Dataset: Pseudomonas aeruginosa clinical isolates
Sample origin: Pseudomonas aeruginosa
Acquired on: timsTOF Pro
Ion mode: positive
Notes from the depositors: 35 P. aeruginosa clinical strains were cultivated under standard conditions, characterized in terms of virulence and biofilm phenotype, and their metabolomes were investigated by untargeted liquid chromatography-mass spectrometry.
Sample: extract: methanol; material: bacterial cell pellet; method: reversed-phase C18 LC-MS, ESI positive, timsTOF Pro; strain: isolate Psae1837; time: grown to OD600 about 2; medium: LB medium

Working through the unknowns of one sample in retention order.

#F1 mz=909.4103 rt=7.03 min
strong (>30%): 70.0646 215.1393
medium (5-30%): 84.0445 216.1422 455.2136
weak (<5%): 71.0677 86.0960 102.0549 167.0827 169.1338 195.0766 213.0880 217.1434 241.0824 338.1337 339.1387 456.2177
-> By mass alone: 84.0445 C4H6NO+, 70.0646 C4H8N+. Often a marker: 70.0646 (proline immonium); isomers are possible.

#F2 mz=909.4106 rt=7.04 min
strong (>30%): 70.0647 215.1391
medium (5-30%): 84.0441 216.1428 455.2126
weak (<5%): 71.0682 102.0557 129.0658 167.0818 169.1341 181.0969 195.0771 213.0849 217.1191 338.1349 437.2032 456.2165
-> By mass alone: 84.0441 C4H6NO+, 70.0647 C4H8N+. Often a marker: 70.0647 (proline immonium); isomers are possible.

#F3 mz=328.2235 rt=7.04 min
strong (>30%): 70.0647 [C4H8N+] 72.0802 [C4H10N+] 86.0960 [C5H12N+] 116.0708 [C5H10NO2+] 185.1654 [C10H21N2O+]
medium (5-30%): 55.0539 [C4H7+] 69.0695 [C5H9+] 71.0683 186.1678 213.1612 229.1555 [C11H21N2O3+ (C5H9NO lost)]
weak (<5%): 73.0834 84.0446 87.0989 117.0736 120.0815 183.1500 184.1519
-> Tentatively Leu-Val-Pro, CC(C)CC(N)C(=O)NC(C(=O)N1CCCC1C(=O)O)C(C)C or a related isomer (C16H29N3O4, [M+H]+). Likely class: Carboxylic acids and derivatives.
Ranked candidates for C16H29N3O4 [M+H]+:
- Ile-Val-Pro, CCC(C)C(N)C(=O)NC(C(=O)N1CCCC1C(=O)O)C(C)C 10%
- Val-Ile-Pro, CCC(C)C(NC(=O)C(N)C(C)C)C(=O)N1CCCC1C(=O)O 8%
- Leu-Val-Pro, CC(C)CC(N)C(=O)NC(C(=O)N1CCCC1C(=O)O)C(C)C 6%
- Val-Leu-Pro, CC(C)CC(NC(=O)C(N)C(C)C)C(=O)N1CCCC1C(=O)O 4%
- something else 72%

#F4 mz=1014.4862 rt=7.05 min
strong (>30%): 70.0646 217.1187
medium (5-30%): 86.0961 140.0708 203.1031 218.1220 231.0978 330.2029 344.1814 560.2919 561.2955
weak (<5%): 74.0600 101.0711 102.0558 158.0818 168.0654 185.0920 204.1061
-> By mass alone: 140.0708 C7H10NO2+, 86.0961 C5H12N+, 70.0646 C4H8N+. Often a marker: 70.0646 (proline immonium); isomers are possible.

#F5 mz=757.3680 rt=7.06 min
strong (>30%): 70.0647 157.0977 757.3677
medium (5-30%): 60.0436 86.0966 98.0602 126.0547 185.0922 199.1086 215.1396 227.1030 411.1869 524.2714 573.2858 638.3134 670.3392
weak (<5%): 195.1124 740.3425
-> Candidate ion formulas, none certain: C31H57N4O17+, score 0.11; C35H57N4O12S+, score 0.10. By mass alone: 157.0977 C7H13N2O2+, 98.0602 C5H8NO+, 86.0966 C5H12N+, 70.0647 C4H8N+. Often a marker: 70.0647 (proline immonium); isomers are possible.

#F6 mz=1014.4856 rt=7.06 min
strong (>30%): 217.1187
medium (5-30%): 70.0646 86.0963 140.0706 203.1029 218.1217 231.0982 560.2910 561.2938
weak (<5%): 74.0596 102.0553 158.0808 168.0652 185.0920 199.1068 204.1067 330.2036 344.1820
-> By mass alone: 140.0706 C7H10NO2+, 86.0963 C5H12N+, 70.0646 C4H8N+. Often a marker: 70.0646 (proline immonium); isomers are possible.

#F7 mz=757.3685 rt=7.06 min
strong (>30%): 70.0646 [C4H8N+] 157.0977 [C7H13N2O2+] 757.3671 [C32H53N8O13+ precursor]
medium (5-30%): 60.0440 [C2H6NO+] 71.0679 86.0957 [C5H12N+] 98.0605 [C5H8NO+] 126.0561 [C6H8NO2+] 158.1007 185.0924 [C8H13N2O3+] 195.1139 [C10H15N2O2+] 199.1082 [C9H15N2O3+] 227.1044 [C11H11N6+] 411.1878 524.2714 573.2870 638.3130 670.3372
-> Likely formula C32H52N8O13 ([M+H]+, ion C32H53N8O13+). A better scan would help confirm this.

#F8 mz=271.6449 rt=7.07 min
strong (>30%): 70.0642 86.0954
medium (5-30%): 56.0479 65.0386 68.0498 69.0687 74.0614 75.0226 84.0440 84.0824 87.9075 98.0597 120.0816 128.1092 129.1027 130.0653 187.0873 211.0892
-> By mass alone: 68.0498 C4H6N+, 65.0386 C5H5+.
